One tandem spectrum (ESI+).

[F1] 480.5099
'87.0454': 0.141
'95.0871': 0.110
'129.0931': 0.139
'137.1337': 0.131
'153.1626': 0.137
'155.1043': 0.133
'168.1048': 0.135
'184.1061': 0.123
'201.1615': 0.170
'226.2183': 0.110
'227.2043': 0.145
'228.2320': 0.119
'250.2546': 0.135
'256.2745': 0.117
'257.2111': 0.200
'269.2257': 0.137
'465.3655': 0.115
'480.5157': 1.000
Ion formula probably C32H66NO+. This scan alone may not settle the call. RT = 546 s

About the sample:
Sample origin: Homo sapiens
Acquired on: maXis
Preparation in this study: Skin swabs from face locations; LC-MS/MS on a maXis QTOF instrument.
Treatment: Colgate facial cleanser
Time: day 1, 24 hours after first use
Material: facial skin swab
Study: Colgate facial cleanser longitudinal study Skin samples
